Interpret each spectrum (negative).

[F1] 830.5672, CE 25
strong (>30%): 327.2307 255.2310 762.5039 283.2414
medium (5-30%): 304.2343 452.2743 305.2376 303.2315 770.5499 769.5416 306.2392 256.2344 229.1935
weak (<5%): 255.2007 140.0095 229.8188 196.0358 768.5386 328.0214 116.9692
Ion formula probably C48H81NO8P-. Another ion of the same compound would help confirm this. Confidence 0.80. The spectrum may be mixed. tR 9.1 min.
Annotated peaks: 762.5039: C43H73NO8P- loss of C5H8; 452.2743: C21H43NO7P-; 327.2307: C22H31O2-; 303.2315: C20H31O2-; 283.2414: C21H31-; 255.2310: C16H31O2-; 229.1935: C17H25-

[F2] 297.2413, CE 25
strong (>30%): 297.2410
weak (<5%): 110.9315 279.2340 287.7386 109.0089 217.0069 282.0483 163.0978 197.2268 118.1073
Ion formula C18H33O3-; adduct and structure open. This scan alone may not settle the call. tR 9.1 min.

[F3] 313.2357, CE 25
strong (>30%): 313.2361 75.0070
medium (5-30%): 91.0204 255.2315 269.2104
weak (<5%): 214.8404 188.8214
Ion formula probably C18H33O4-. This scan alone may not settle the call. tR 9.1 min.

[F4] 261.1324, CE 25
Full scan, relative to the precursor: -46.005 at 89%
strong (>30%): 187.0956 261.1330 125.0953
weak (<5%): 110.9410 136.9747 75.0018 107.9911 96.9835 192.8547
Ion formula probably C12H21O6-. Class: Hydroxy acids and derivatives. Confidence 0.74. tR 9.1 min.
Annotated peaks: 261.1330: C12H21O6- (precursor); 187.0956: C9H15O4- loss of C3H6O2; 125.0953: C8H13O- loss of C4H8O5

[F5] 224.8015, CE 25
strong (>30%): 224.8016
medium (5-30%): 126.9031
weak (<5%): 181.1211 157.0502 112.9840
Reads as inorganic or metal-containing ion. Confidence 0.80. tR 9.1 min.

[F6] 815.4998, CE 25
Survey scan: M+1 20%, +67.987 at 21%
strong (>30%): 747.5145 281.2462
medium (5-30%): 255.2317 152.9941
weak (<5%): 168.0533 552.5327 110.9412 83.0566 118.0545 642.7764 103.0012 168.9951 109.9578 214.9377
Ion formula probably C41H77NaO12P-. tR 9.2 min.
Annotated peaks: 747.5145: C40H76O10P- loss of CHNaO2; 281.2462: C18H33O2-; 255.2317: C16H31O2-

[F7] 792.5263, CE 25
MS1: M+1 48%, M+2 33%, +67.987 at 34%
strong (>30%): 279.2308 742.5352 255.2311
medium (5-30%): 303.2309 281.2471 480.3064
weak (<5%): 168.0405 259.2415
A weak lead: PC 34:2, C42H80NO8P, [M+Cl]-. Confidence 0.53. tR 9.2 min.
Annotated peaks: 303.2309: C20H31O2-; 281.2471: C18H33O2-; 279.2308: C18H31O2-; 255.2311: C16H31O2-

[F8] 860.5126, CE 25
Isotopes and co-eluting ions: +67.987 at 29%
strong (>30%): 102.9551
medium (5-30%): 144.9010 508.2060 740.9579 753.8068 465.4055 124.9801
Ion formula probably C43H81ClNNaO10P-. Another ion of the same compound would help confirm this. Confidence 0.72. tR 9.2 min.
Annotated peaks: 508.2060: C19H40ClNO10P-

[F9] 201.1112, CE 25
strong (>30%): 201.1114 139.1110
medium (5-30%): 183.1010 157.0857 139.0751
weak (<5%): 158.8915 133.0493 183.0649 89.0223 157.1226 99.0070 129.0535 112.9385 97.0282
Ion formula probably C10H17O4-. Confidence 0.69. The spectrum may be mixed. tR 9.2 min.
Annotated peaks: 201.1114: C10H17O4- (precursor); 183.1010: C10H15O3- loss of H2O; 157.1226: C9H17O2- loss of CO2; 157.0857: C8H13O3- loss of C2H4O; 139.1110: C9H15O- loss of CH2O3; 139.0751: C8H11O2- loss of C2H6O2; 133.0493: C5H9O4- loss of C5H8; 97.0282: C5H5O2- loss of C5H12O2

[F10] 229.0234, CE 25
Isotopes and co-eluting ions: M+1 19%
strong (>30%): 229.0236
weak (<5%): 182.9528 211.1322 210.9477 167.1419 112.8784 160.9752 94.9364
Reads as inorganic or metal-containing ion. Confidence 0.80. tR 9.3 min.

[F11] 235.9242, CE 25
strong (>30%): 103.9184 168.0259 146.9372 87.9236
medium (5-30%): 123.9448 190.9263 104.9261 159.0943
Reads as inorganic or metal-containing ion. Confidence 0.80. tR 9.3 min.

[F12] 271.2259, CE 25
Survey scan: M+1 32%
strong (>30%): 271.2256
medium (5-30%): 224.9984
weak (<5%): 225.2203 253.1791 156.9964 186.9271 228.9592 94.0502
Ion formula probably C16H31O3-. tR 9.4 min.

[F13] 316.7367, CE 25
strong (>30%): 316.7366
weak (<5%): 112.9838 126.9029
Reads as inorganic or metal-containing ion. This scan alone may not settle the call. Confidence 0.78. tR 9.4 min.

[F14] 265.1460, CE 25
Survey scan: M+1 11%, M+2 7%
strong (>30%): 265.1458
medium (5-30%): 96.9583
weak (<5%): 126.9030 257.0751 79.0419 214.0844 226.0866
Ion formula C12H25O4S-; adduct and structure open. This scan alone may not settle the call. tR 9.4 min.

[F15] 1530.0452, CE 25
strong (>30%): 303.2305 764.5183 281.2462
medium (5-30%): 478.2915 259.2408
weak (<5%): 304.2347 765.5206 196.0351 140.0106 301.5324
Ion formula C86H151N2O16P2-; adduct and structure open. Class: Glycerophospholipids. Another ion of the same compound would help confirm this. Confidence 0.94. tR 9.4 min.
Annotated peaks: 303.2305: C20H31O2-; 281.2462: C18H33O2-; 259.2408: C19H31-

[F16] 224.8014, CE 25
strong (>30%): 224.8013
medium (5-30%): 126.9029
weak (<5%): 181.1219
Reads as inorganic or metal-containing ion. This scan alone may not settle the call. Confidence 0.78. tR 9.5 min.

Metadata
Source: Mus musculus
MS platform: Thermo Q Exactive Plus Orbitrap
Preparation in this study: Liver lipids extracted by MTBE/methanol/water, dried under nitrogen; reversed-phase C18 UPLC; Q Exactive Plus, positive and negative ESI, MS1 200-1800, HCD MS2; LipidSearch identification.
This injection: method: negative mode, reversed phase C18; genotype: LBP overexpression knock-in (LBP KI/KI); treatment: high-fat diet; time: 16 weeks; material: liver
Study: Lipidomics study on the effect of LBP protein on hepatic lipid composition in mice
